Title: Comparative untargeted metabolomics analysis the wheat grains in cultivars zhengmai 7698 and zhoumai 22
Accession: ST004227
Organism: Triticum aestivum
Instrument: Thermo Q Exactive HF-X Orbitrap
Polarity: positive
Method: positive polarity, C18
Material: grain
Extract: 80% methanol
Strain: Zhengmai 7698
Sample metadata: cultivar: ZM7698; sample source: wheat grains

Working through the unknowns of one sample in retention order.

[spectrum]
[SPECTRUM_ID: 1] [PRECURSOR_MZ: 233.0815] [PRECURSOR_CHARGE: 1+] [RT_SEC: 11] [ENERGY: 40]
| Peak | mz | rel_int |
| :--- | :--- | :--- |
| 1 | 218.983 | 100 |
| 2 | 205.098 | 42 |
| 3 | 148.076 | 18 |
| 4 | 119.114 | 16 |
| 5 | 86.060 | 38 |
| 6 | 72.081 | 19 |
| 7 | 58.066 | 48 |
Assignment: Small ions: 86.060 C4H8NO+, 72.081 C4H10N+, 58.066 C3H8N+. The spectrum may be mixed.

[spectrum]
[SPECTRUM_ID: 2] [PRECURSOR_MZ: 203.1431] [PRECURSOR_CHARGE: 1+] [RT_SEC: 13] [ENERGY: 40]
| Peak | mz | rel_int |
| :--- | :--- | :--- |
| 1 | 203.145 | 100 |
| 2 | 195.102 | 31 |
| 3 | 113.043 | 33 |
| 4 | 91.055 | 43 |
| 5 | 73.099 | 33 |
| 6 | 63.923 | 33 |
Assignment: Tentative composition C14H19O+. Another ion of the same compound would help confirm this. The spectrum may be mixed.

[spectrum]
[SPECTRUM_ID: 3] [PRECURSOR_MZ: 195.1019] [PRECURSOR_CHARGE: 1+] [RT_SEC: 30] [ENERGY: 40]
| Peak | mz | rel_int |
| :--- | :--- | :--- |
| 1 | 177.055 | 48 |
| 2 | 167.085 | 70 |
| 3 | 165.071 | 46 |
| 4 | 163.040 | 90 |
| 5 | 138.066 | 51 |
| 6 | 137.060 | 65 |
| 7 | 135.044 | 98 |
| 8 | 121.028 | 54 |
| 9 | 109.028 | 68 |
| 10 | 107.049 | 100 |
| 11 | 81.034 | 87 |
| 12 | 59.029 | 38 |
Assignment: Tentative composition C11H15O3+. The spectrum may be mixed.
Ranked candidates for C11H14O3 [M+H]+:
- Aspergone A, CCCC1=CC(=CC=CCO)OC1=O 9%
- 3,4-dimethyl-2,4-dihydro-1,5-benzodioxepin-3-ol, CC1Oc2ccccc2OCC1(C)O 4%
- 1-(2,3-dihydro-1,4-benzodioxin-3-yl)propan-2-ol, CC(O)CC1COc2ccccc2O1 3%
- other 84%
Assigned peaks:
- 81.034 C5H5O+ (loss of C6H10O2)
- 107.049 C7H7O+ (loss of C4H8O2)
- 109.028 C6H5O2+ (loss of C5H10O)
- 121.028 C7H5O2+ (loss of C4H10O)
- 135.044 C8H7O2+ (loss of C3H8O)
- 137.060 C8H9O2+ (loss of C3H6O)

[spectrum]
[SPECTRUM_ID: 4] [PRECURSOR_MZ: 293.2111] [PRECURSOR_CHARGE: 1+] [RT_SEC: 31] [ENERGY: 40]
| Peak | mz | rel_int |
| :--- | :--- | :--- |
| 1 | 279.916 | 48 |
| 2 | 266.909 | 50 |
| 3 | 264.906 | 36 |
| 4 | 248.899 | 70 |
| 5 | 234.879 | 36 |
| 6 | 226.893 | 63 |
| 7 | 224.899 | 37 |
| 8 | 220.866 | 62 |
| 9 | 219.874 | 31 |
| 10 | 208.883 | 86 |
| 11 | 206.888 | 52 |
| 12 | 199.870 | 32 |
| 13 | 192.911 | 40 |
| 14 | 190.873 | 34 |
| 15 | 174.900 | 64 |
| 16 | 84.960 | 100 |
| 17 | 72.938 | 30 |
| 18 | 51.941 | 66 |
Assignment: No annotation. The spectrum may be mixed.

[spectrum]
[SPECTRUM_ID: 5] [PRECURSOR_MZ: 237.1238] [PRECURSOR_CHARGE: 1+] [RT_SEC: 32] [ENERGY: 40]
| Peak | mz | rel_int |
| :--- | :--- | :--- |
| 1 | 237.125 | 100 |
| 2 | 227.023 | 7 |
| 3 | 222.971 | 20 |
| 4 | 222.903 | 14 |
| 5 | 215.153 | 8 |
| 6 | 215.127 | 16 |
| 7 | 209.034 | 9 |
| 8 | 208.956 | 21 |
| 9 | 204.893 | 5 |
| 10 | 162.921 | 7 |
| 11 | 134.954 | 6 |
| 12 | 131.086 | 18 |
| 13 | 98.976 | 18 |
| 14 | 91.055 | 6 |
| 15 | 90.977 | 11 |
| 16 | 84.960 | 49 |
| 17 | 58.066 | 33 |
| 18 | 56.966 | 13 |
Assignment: Tentative composition C12H17N2O3+. Another ion of the same compound would help confirm this. The spectrum may be mixed.

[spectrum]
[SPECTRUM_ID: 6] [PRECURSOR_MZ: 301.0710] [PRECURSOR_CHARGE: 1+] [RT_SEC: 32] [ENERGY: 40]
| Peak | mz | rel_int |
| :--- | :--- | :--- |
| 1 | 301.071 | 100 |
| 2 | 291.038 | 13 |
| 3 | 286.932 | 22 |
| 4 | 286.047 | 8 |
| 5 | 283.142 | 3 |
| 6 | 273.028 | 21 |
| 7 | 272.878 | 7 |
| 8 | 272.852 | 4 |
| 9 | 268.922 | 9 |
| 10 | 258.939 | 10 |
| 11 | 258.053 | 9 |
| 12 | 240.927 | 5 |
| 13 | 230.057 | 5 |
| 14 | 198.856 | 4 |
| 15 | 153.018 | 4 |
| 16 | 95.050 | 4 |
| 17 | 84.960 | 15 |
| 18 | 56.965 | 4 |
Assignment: Tentative composition C16H13O6+. The spectrum may be mixed.

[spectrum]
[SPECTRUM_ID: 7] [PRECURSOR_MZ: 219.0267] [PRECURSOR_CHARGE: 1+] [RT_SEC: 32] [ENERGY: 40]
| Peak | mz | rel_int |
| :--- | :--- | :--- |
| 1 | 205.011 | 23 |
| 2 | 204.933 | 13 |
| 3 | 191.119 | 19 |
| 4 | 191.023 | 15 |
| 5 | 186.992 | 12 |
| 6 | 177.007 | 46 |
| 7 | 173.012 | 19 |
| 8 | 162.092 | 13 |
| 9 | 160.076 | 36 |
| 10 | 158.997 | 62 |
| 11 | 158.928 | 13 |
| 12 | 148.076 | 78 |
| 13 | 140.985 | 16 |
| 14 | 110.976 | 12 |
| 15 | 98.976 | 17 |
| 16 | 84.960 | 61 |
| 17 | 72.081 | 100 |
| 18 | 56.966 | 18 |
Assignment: Unknown. The spectrum may be mixed.

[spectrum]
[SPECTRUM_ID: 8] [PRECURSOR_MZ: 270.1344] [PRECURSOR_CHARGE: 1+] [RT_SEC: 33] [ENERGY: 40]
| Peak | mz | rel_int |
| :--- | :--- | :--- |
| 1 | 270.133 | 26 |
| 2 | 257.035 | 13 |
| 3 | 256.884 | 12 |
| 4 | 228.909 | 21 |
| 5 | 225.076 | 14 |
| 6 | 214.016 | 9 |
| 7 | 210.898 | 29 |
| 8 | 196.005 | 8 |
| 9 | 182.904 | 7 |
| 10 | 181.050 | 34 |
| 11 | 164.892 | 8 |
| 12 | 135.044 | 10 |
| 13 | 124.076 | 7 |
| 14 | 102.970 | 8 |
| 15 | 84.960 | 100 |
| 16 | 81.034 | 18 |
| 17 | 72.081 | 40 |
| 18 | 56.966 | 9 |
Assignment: Precursor loses C2H7N to 225.076. Small ions: 124.076 C7H10NO+, 81.034 C5H5O+, 72.081 C4H10N+.

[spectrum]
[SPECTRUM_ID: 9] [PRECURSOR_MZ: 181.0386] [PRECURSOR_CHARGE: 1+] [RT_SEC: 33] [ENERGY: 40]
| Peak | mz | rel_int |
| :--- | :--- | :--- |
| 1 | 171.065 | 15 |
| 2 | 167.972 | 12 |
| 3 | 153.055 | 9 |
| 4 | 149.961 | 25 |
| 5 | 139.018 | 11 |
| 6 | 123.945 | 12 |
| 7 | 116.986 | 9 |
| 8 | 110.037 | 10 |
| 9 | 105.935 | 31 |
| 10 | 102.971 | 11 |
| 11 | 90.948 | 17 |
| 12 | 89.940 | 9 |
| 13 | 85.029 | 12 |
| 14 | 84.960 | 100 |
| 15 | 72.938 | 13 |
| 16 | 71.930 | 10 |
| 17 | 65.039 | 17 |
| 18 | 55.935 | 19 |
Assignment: Reads as metal adduct ion.

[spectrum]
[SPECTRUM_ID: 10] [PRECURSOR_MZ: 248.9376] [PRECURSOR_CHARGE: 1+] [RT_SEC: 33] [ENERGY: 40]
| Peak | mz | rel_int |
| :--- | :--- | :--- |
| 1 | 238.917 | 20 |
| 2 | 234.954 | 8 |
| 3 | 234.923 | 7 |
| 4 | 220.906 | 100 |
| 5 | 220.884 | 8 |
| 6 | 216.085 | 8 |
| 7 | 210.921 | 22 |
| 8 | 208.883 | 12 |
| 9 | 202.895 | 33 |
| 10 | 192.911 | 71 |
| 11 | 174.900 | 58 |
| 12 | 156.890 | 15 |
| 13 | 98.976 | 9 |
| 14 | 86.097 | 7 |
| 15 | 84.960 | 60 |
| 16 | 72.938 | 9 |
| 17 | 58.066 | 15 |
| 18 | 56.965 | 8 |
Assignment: Reads as inorganic or metal-containing ion. The spectrum may be mixed.

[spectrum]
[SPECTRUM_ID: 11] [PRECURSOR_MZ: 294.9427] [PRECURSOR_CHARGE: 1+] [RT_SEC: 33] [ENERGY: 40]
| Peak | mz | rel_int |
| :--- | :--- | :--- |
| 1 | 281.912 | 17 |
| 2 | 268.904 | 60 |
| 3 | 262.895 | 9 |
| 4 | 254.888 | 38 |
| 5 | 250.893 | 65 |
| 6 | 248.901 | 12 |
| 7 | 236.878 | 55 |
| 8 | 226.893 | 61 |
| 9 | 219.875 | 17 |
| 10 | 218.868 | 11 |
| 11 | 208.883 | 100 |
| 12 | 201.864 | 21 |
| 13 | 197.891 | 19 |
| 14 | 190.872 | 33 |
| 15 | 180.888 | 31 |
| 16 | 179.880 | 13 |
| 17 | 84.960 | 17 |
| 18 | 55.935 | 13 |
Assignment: Reads as inorganic or metal-containing ion. The spectrum may be mixed.

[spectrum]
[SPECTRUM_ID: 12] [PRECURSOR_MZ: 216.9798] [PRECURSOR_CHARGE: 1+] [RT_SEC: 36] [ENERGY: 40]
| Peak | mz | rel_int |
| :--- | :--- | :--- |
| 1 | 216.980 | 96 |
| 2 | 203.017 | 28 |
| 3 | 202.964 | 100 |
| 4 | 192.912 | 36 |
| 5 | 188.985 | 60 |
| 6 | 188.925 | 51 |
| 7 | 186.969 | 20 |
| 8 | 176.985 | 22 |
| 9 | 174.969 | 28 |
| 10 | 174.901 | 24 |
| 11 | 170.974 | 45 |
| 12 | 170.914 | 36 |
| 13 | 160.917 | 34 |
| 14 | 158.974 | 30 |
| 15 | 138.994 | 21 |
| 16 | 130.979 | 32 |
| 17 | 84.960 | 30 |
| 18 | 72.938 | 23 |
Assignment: Reads as inorganic or metal-containing ion. The spectrum may be mixed.

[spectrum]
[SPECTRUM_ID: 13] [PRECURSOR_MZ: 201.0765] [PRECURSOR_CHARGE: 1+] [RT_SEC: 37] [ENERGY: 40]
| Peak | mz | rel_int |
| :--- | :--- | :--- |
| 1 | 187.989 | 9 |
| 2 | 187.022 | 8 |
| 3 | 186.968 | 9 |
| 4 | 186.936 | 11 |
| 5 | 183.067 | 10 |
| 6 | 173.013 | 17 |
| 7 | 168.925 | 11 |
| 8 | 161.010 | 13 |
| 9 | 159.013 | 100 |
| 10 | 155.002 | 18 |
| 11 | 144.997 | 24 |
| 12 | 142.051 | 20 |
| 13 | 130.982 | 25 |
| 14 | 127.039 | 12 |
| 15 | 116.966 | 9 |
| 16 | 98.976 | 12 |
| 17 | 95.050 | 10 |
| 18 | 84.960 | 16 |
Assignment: Tentative composition C9H13O5+. Another ion of the same compound would help confirm this. Much of the strong signal is not assigned to this ion. The spectrum may be mixed.

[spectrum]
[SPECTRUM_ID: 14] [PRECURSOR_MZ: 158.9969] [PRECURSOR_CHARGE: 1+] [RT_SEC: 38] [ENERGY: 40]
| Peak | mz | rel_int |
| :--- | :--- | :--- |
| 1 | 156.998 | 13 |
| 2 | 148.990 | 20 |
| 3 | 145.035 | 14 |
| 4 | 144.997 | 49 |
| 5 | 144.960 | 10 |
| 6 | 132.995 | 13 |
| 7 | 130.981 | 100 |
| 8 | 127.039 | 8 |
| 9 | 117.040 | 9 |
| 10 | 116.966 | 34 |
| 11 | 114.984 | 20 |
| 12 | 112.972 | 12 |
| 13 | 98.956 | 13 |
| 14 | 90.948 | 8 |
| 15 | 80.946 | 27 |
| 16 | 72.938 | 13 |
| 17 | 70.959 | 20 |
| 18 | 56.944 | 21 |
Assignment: Reads as inorganic or metal-containing ion. The spectrum may be mixed.

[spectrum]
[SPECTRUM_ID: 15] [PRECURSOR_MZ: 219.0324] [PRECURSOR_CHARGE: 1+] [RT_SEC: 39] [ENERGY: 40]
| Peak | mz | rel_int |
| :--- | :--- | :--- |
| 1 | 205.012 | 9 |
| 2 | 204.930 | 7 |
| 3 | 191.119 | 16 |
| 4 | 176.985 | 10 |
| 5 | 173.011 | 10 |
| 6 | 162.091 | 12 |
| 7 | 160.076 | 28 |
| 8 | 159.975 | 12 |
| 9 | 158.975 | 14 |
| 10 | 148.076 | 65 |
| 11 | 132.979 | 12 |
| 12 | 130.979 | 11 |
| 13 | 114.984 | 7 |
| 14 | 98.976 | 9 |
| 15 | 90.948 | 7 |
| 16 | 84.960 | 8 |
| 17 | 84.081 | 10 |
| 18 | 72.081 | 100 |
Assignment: Unknown. The spectrum may be mixed.

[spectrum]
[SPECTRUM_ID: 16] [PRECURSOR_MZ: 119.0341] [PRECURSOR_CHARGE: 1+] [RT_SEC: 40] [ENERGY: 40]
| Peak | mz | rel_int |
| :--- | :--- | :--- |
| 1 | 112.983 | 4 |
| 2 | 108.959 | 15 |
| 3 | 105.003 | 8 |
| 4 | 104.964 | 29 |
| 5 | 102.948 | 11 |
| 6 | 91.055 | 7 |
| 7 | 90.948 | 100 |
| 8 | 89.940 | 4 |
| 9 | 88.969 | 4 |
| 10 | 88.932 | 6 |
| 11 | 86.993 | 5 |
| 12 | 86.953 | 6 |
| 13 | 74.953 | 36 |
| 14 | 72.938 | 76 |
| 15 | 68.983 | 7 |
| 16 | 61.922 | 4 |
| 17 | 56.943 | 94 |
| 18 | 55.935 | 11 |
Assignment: Reads as inorganic or metal-containing ion. The spectrum may be mixed.

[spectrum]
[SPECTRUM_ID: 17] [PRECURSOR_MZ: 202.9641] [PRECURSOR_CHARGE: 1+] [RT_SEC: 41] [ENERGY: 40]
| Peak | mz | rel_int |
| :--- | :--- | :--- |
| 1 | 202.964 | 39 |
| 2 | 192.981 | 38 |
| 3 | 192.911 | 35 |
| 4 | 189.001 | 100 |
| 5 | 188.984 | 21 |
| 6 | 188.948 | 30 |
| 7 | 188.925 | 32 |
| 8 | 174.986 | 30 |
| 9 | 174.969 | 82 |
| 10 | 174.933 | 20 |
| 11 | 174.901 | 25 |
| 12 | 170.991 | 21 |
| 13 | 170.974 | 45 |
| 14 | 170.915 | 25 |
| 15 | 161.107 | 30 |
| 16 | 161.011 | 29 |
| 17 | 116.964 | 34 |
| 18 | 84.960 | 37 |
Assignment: Reads as inorganic or metal-containing ion. The spectrum may be mixed.

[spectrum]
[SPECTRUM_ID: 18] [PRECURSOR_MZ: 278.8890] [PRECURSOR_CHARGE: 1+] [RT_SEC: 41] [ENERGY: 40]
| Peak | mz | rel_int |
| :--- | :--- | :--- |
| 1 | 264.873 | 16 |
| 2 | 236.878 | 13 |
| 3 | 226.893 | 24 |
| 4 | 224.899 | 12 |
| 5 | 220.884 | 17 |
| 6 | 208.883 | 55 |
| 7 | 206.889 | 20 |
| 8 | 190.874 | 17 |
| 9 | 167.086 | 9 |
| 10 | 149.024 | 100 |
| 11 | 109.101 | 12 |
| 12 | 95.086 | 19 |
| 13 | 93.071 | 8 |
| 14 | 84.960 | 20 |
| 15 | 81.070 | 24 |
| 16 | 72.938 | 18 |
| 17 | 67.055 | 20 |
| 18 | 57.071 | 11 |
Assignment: Reads as inorganic or metal-containing ion. The spectrum may be mixed.

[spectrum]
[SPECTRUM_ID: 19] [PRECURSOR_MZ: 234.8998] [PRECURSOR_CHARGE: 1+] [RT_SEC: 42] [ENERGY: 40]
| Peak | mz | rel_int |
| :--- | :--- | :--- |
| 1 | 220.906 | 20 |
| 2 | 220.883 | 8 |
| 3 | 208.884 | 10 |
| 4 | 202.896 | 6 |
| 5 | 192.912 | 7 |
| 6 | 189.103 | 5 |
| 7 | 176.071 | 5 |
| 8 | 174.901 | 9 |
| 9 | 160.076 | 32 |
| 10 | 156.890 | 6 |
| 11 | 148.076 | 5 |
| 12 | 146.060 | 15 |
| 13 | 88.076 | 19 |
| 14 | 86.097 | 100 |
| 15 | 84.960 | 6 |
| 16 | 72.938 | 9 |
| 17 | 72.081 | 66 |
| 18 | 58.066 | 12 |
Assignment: No confident match or formula. The spectrum may be mixed.

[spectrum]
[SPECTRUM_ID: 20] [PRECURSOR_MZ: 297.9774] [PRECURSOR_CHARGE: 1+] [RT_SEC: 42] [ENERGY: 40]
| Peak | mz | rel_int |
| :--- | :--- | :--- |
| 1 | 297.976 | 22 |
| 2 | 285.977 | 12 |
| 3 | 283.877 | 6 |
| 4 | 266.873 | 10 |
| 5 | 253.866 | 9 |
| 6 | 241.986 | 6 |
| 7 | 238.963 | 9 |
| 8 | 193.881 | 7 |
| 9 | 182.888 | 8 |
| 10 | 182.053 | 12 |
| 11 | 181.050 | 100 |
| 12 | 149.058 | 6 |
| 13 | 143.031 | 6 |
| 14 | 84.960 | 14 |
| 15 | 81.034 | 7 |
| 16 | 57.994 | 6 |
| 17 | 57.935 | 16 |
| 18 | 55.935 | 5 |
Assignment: Reads as inorganic or metal-containing ion. The spectrum may be mixed.

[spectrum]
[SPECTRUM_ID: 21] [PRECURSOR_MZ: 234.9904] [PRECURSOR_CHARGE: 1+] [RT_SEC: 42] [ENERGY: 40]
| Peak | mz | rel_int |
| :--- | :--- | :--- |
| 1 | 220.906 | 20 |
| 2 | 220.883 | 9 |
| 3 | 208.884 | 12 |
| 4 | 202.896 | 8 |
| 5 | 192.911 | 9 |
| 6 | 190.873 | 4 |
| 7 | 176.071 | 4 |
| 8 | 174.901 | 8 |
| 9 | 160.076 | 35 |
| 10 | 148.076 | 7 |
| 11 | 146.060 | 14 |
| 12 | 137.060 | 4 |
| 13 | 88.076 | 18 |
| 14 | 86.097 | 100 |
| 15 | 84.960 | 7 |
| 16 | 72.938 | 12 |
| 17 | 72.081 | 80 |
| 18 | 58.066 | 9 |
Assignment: Unknown. The spectrum may be mixed.

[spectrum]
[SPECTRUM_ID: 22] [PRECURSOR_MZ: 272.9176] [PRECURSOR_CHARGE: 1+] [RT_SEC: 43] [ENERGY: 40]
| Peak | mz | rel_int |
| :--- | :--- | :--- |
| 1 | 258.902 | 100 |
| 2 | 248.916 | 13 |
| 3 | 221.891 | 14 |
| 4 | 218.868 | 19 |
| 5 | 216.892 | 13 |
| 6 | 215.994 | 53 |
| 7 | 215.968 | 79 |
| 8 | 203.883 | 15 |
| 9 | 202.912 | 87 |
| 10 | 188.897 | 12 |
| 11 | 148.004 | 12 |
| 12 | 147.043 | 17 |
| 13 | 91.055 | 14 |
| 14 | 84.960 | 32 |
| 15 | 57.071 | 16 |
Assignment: Reads as inorganic or metal-containing ion. The spectrum may be mixed.

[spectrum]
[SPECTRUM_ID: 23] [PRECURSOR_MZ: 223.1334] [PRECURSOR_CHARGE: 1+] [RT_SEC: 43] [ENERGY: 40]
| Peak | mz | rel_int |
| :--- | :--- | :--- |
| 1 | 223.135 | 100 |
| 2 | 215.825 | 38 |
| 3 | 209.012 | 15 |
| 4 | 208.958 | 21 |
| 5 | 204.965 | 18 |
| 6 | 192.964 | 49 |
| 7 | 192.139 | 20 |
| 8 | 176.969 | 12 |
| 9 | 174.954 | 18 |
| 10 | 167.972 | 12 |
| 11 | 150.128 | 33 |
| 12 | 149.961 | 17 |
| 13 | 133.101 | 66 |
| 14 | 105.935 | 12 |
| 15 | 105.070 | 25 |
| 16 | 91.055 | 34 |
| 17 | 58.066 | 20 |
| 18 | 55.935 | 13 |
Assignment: C13H19O3+; most likely C13H18O3 as [M+H]+. No structure assigned. The spectrum may be mixed.

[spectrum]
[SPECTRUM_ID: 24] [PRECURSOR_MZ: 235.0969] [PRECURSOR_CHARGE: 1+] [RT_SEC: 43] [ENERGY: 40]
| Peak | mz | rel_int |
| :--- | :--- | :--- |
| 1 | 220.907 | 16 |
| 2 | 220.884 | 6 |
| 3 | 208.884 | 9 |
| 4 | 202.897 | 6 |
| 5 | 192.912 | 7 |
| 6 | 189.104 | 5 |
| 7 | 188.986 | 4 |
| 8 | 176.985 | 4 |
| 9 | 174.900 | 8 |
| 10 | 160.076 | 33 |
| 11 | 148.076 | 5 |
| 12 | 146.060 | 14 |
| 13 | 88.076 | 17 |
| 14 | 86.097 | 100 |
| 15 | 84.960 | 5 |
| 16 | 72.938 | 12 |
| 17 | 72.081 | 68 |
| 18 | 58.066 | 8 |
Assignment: Small ions: 88.076 C4H10NO+, 86.097 C5H12N+, 72.081 C4H10N+, 58.066 C3H8N+. Commonly read as 86.097 (leucine or isoleucine immonium), though other structures fit. The spectrum may be mixed.

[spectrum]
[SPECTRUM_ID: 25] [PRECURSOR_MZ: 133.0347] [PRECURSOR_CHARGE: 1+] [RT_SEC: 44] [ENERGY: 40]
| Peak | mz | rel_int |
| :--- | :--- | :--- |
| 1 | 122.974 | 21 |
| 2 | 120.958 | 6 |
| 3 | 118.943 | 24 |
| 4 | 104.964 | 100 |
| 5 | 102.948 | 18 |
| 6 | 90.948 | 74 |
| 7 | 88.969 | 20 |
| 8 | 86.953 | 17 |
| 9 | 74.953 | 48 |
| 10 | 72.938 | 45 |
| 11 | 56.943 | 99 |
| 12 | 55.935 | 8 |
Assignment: Reads as inorganic or metal-containing ion. The spectrum may be mixed.
